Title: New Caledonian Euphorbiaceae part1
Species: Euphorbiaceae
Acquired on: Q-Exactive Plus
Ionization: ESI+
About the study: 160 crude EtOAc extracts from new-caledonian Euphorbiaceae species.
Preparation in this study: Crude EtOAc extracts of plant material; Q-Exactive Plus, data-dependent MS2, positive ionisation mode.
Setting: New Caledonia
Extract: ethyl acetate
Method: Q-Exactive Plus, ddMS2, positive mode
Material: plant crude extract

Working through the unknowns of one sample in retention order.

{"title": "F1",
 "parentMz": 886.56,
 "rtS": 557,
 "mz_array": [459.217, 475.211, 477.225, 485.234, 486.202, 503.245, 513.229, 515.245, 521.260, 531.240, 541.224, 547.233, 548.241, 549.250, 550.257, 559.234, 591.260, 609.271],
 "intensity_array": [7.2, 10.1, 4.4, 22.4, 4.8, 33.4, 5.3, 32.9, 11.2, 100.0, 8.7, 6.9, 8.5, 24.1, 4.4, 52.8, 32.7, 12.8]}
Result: Best ion formula, uncertain: C55H73N4O6+. What was isolated is the M+1 isotope of that ion. Estimated probability 0.56.

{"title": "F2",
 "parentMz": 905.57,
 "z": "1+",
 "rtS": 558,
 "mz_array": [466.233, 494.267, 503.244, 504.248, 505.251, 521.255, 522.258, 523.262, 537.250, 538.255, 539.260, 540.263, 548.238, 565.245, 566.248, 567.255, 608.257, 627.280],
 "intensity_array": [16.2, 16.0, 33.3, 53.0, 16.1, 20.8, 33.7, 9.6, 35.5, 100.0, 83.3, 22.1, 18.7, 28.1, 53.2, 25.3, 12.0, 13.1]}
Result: Ion C55H75N4O7+, likely [M+H]+ of C55H74N4O7; structure open. What was isolated is the M+2 isotope of that ion. Estimated probability 0.75.

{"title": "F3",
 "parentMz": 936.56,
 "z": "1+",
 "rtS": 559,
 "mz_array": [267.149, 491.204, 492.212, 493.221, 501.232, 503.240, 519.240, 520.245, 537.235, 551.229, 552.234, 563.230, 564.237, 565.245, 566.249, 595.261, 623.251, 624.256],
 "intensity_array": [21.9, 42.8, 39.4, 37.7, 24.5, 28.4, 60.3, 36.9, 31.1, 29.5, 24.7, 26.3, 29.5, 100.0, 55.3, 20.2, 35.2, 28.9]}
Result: Best ion formula, uncertain: C55H75N4O9+. What was isolated is the M+1 isotope of that ion. Estimated probability 0.60.

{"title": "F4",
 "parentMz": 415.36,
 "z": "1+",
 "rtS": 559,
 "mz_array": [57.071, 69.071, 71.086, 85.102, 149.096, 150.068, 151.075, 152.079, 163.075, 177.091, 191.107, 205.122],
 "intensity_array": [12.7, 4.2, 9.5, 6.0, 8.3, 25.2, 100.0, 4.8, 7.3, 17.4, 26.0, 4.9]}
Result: Low-mass fragments fit 85.102 C6H13+, 71.086 C5H11+, 57.071 C4H9+.

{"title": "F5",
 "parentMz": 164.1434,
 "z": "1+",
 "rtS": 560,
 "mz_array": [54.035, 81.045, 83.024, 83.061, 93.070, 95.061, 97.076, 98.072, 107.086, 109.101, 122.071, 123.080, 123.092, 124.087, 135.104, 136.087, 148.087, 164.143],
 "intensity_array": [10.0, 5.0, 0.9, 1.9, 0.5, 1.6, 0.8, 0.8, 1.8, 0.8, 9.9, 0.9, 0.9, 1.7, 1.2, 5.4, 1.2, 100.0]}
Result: Low-mass fragments fit 109.101 C8H13+, 107.086 C8H11+, 93.070 C7H9+, 54.035 C3H4N+.

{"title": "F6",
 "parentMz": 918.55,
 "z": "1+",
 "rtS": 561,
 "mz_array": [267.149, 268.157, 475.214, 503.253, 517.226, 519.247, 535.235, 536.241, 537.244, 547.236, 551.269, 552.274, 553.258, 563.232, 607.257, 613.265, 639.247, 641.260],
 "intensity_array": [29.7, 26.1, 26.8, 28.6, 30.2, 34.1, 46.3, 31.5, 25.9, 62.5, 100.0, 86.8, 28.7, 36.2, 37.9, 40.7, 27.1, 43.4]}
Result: Unknown.

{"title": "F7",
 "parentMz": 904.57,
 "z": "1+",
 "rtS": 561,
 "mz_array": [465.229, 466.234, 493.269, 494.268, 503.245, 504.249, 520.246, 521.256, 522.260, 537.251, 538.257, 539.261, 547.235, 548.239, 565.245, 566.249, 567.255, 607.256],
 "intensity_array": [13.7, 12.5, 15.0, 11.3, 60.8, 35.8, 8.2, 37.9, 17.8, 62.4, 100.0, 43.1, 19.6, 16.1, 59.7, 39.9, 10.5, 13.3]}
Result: Ion C55H75N4O7+, likely [M+H]+ of C55H74N4O7; structure open. What was isolated is the M+1 isotope of that ion. Estimated probability 0.78.

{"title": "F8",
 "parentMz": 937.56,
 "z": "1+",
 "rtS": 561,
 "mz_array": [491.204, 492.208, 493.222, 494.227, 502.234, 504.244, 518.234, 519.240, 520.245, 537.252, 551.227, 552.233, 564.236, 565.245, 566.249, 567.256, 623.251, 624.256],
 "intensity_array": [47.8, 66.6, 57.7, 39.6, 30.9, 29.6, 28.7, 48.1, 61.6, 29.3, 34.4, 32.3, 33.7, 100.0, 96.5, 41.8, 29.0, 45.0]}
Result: Best ion formula, uncertain: C55H75N4O9+. What was isolated is the M+2 isotope of that ion. Estimated probability 0.55.

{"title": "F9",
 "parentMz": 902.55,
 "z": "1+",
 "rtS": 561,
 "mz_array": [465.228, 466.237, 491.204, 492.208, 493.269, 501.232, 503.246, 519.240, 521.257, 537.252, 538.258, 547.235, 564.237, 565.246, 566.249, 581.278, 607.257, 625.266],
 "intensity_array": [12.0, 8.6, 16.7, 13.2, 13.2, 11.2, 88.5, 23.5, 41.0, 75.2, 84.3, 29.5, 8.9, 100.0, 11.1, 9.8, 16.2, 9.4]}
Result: Best ion formula, uncertain: C55H73N4O7+. What was isolated is the M+1 isotope of that ion. Estimated probability 0.67.

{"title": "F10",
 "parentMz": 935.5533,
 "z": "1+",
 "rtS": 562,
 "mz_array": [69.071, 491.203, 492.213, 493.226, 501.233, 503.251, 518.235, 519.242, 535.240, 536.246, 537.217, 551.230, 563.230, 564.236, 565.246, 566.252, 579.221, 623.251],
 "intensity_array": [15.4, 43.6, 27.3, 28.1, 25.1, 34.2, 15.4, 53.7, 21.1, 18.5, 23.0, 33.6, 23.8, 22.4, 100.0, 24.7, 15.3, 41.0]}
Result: Low-mass fragments fit 69.071 C5H9+.

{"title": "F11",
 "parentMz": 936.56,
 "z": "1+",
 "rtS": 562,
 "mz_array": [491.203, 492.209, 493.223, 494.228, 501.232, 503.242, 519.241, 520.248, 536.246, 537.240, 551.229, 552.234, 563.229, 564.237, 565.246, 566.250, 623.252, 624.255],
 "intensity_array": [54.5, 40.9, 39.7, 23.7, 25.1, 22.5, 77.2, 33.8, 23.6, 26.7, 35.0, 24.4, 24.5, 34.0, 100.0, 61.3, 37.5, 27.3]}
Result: Best ion formula, uncertain: C55H75N4O9+. What was isolated is the M+1 isotope of that ion. Estimated probability 0.59.

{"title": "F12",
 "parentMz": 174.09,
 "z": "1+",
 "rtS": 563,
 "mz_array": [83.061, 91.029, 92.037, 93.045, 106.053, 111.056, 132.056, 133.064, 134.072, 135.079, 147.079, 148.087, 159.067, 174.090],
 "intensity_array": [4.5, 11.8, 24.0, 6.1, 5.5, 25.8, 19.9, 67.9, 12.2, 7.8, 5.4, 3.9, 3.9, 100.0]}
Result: Unassigned.

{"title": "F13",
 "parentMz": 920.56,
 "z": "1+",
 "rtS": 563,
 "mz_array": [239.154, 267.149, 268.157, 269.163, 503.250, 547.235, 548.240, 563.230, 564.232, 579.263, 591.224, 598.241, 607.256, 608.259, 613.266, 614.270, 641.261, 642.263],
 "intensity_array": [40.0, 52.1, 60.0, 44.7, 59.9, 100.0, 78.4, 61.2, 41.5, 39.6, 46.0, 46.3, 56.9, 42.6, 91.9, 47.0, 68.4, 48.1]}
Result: Best ion formula, uncertain: C55H75N4O8+. What was isolated is the M+1 isotope of that ion. Estimated probability 0.66.

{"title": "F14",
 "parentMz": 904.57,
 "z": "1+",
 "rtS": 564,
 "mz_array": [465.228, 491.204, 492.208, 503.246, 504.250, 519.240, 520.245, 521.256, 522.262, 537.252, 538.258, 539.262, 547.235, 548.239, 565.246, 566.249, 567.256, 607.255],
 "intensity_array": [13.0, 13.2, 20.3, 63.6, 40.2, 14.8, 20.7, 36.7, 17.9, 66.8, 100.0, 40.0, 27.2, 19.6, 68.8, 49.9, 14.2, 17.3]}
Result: Ion C55H75N4O7+, likely [M+H]+ of C55H74N4O7; structure open. What was isolated is the M+1 isotope of that ion. Estimated probability 0.71.

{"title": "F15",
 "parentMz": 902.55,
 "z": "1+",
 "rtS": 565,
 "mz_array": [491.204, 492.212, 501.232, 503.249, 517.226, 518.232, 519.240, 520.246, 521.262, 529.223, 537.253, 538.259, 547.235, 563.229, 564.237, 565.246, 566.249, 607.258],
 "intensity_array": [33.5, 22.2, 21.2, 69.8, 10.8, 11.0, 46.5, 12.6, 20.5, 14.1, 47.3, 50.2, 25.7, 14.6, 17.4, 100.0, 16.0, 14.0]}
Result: Best ion formula, uncertain: C55H73N4O7+. What was isolated is the M+1 isotope of that ion. Estimated probability 0.66.

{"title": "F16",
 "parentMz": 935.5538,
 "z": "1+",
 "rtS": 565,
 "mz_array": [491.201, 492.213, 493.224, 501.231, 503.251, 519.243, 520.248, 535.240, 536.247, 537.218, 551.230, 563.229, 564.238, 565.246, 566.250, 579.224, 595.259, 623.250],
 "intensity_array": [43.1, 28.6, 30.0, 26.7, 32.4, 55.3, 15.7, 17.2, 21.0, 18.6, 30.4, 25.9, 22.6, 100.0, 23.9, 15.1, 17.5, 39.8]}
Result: Unknown.

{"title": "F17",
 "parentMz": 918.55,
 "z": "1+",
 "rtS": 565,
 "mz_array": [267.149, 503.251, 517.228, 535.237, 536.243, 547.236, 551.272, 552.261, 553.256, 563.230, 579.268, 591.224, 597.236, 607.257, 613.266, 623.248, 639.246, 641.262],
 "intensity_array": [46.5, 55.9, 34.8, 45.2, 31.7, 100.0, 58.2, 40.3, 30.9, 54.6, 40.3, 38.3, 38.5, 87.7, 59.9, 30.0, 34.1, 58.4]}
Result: Unknown.

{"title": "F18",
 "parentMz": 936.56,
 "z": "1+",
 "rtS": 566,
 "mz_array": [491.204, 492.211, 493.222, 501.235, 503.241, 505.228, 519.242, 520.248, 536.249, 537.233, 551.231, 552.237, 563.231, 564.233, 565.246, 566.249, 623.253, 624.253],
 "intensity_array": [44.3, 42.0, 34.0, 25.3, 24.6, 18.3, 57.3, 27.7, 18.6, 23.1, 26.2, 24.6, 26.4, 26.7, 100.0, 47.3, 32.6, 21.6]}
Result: Best ion formula, uncertain: C55H75N4O9+. What was isolated is the M+1 isotope of that ion. Estimated probability 0.59.

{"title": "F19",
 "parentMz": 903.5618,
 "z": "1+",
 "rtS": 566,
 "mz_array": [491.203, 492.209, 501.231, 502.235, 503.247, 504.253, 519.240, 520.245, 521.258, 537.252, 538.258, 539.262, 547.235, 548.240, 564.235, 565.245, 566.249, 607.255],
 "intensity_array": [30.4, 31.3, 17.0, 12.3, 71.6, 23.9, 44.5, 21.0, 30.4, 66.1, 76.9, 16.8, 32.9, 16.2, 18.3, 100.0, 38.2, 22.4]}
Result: Unknown.

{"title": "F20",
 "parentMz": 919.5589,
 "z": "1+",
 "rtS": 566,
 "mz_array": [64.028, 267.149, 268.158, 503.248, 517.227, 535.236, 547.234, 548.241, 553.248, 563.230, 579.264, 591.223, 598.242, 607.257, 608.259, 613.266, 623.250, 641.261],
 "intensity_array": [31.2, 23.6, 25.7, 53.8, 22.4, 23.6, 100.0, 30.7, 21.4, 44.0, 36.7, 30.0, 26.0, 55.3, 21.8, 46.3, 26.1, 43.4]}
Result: No confident match or formula.

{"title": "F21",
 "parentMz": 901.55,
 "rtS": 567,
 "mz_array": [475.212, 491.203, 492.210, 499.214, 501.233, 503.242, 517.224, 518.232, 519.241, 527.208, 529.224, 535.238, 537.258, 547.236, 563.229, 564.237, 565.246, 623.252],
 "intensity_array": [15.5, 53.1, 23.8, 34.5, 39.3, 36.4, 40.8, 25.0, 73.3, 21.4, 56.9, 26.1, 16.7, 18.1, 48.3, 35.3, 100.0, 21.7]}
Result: Not annotated.

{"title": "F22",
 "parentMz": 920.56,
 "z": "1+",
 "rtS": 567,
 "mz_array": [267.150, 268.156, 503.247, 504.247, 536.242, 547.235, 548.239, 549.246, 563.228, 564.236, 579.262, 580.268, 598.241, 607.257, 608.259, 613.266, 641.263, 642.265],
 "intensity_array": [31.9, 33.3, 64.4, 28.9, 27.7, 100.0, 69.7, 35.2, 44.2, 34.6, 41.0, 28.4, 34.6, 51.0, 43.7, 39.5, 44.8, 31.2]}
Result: Best ion formula, uncertain: C55H75N4O8+. What was isolated is the M+1 isotope of that ion. Estimated probability 0.64.

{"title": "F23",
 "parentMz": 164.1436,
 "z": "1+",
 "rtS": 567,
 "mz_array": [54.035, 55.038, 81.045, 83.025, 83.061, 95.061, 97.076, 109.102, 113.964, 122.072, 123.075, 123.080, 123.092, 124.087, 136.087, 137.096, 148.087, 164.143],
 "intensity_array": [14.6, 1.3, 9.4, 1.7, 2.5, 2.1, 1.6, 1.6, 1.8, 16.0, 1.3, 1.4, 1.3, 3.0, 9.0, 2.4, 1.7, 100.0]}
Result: Low-mass fragments fit 109.102 C8H13+, 54.035 C3H4N+.

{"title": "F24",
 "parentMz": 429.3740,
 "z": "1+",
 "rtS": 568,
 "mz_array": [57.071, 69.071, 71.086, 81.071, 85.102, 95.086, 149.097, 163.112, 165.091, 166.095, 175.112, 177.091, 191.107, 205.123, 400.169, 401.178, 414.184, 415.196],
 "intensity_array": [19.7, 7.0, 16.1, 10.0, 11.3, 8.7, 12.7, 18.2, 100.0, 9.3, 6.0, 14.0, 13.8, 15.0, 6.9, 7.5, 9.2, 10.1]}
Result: Low-mass fragments fit 95.086 C7H11+, 85.102 C6H13+, 81.071 C6H9+, 71.086 C5H11+, 69.071 C5H9+, 57.071 C4H9+.

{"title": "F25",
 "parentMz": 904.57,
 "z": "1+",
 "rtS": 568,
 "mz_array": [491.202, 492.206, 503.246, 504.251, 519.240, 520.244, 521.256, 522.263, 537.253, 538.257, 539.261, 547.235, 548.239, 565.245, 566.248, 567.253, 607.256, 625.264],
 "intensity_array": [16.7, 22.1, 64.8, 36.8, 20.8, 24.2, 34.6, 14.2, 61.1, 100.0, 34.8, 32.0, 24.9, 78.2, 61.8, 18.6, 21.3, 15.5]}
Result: [M+H]+ of C55H74N4O7; a weak lead is C=Cc1c(C)c2cc3nc(c4c5nc(cc6[nH]c(cc1[nH]2)c(C)c6CC)C(C)=C5C(=O)OC4(O)C(=O)OC)C(CCC(=O)OCC=C(C)CCCC(C)CCCC(C)CCCC(C)C)C3C or something close to it. Likely class: Tetrapyrroles and derivatives. What was isolated is the M+1 isotope of that ion. Estimated probability 0.51.
